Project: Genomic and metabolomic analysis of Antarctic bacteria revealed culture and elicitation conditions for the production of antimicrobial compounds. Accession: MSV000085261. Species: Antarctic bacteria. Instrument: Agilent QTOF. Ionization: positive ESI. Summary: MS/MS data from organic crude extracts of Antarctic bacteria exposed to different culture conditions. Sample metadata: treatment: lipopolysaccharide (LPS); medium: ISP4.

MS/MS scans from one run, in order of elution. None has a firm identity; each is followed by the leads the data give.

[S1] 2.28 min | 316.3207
55.0402:21 55.0535:24[C4H7+] 56.0464:29 57.0696:100[C4H9+] 70.0643:38[C4H8N+] 70.0765:29 71.0609:8 71.0837:6[C5H11+] 74.0590:10[C3H8NO+] 88.0764:9[C4H10NO+] 102.0517:7 109.0648:10 165.0672:9 180.0707:6 190.0747:11 204.0634:11 244.7806:8
ID: C19H42NO2+; most likely C19H41NO2 as [M+H]+. No structure assigned. Estimated probability 0.84.
Candidates for C19H41NO2 [M+H]+, with the chance of each: 2-[2-hydroxyethyl(pentadecyl)amino]ethanol, CCCCCCCCCCCCCCCN(CCO)CCO (0.33); something else (0.67)

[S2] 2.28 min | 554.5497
55.0540:14[C4H7+] 57.0692:100[C4H9+] 58.0627:12 58.0714:8 69.0672:3 70.0649:50 71.0651:4 71.0843:22[C5H11+] 72.9372:4 73.0299:3 83.0832:6 85.1020:12[C6H13+] 88.0746:37 95.0827:8 102.0912:9 106.0845:4 109.0991:3 270.2771:5[C17H36NO+] 488.9984:3
ID: Best ion formula, uncertain: C35H72NO3+. Estimated probability 0.88.

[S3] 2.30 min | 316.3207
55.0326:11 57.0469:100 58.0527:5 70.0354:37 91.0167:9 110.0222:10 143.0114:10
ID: Composition C19H42NO2+; not identified further. This scan alone may not settle the call. Some main peaks are unassigned, so the spectrum may be mixed.

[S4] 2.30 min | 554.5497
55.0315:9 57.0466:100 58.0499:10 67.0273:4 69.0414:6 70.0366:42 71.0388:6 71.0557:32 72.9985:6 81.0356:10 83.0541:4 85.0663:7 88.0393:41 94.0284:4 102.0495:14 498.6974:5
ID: Best ion formula, uncertain: C35H72NO3+. This scan alone may not settle the call. Some main peaks are unassigned, so the spectrum may be mixed.

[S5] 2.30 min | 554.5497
55.0563:5 57.0333:5[C3H5O+] 57.0695:100[C4H9+] 58.0717:6 60.0458:3 67.0528:10[C5H7+] 69.0674:15 70.0641:45 71.0678:9 71.0844:21[C5H11+] 79.0531:4[C6H7+] 81.0676:6 83.0845:4[C6H11+] 85.0981:13 88.0747:47 91.0539:4 95.0845:9[C7H11+] 102.0896:14 106.0857:4 108.0908:4 109.0968:6 110.0622:4 204.0810:4 284.2588:4 311.2907:6[C20H39O2+] 373.0829:5 548.3098:3
ID: Best ion formula, uncertain: C35H72NO3+. Estimated probability 0.88.

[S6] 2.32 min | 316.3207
57.0693:100[C4H9+] 70.0633:31 81.0669:3 142.0486:7 176.0611:10 214.1420:4
ID: Best ion formula, uncertain: C19H42NO2+. Estimated probability 0.87.

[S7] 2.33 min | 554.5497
55.0527:23[C4H7+] 56.0474:10 57.0687:100[C4H9+] 58.0720:13 59.0503:5[C3H7O+] 67.0541:14[C5H7+] 69.0689:10[C5H9+] 70.0646:58 71.0847:54[C5H11+] 72.0875:6 73.0272:9[C3H5O2+] 81.0705:6[C6H9+] 83.0871:13 85.0996:8[C6H13+] 88.0751:50 95.0857:7[C7H11+] 97.1006:4[C7H13+] 102.0899:20 106.0816:5 129.0492:3 163.0964:3 176.0988:5 194.1097:5 536.8038:6
ID: Best ion formula, uncertain: C35H72NO3+. Estimated probability 0.88.

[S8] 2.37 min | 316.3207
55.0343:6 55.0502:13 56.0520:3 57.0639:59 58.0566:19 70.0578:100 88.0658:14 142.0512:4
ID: Composition C19H42NO2+; not identified further. This scan alone may not settle the call. Some main peaks are unassigned, so the spectrum may be mixed.

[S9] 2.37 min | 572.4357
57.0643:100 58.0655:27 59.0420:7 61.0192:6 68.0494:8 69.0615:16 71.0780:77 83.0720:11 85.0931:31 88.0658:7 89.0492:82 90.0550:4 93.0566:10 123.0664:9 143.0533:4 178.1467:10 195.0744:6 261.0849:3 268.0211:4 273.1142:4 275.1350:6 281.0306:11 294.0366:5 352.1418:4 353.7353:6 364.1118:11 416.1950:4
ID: Composition C28H62NO10+; not identified further. This scan alone may not settle the call. Some main peaks are unassigned, so the spectrum may be mixed.

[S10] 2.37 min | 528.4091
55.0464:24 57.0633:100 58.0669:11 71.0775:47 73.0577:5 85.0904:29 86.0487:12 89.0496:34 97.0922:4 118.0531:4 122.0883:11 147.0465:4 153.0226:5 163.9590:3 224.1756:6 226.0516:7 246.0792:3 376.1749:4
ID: Best ion formula, uncertain: C26H58NO9+. This scan alone may not settle the call. Some main peaks are unassigned, so the spectrum may be mixed.

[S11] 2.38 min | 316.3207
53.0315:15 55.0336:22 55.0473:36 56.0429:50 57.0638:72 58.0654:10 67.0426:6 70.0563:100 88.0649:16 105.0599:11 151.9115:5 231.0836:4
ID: Composition C19H42NO2+; not identified further. This scan alone may not settle the call. Some main peaks are unassigned, so the spectrum may be mixed.

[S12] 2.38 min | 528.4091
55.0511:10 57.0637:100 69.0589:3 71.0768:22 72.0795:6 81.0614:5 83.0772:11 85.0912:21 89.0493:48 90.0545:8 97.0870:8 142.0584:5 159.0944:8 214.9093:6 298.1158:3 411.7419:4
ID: Best ion formula, uncertain: C26H58NO9+. This scan alone may not settle the call. Some main peaks are unassigned, so the spectrum may be mixed.

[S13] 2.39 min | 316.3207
53.0344:12 55.0388:21 55.0553:13[C4H7+] 57.0690:100[C4H9+] 58.0642:25[C3H8N+] 70.0644:97[C4H8N+] 81.9377:4 88.0726:20 269.0930:6
ID: [M+H]+ of C19H41NO2; a weak lead is 2-[2-hydroxyethyl(pentadecyl)amino]ethanol, CCCCCCCCCCCCCCCN(CCO)CCO or something close to it. Likely class: Organonitrogen compounds. Estimated probability 0.54.
Candidates for C19H41NO2 [M+H]+, with the chance of each: 2-[2-hydroxyethyl(pentadecyl)amino]ethanol, CCCCCCCCCCCCCCCN(CCO)CCO (0.54); something else (0.46)

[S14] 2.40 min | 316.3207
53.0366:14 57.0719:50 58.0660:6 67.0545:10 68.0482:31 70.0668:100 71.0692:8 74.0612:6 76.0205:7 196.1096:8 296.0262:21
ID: Composition C19H42NO2+; not identified further. This scan alone may not settle the call. Some main peaks are unassigned, so the spectrum may be mixed.

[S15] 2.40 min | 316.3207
55.0537:16[C4H7+] 56.0494:28[C3H6N+] 57.0692:78[C4H9+] 58.0637:33[C3H8N+] 68.0500:6[C4H6N+] 69.0714:16 70.0673:100 79.0501:17 244.1157:5 275.7273:9
ID: Composition C19H42NO2+; not identified further. Likely class: Organonitrogen compounds. Estimated probability 1.00.

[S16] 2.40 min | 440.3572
55.0527:13[C4H7+] 57.0688:100[C4H9+] 58.0728:11 71.0863:6[C5H11+] 79.0504:12 87.0415:5 89.0601:18[C4H9O2+] 117.0655:7 153.0943:6 188.8145:5
ID: C22H50NO7+; most likely C22H46O7 as [M+NH4]+. No structure assigned. Likely class: Organooxygen compounds. Estimated probability 0.82.
Candidates for C22H46O7 [M+NH4]+, with the chance of each: CCCCCCCCCCOCCOCCOCCOCCOCCOCCO (0.50); something else (0.50)
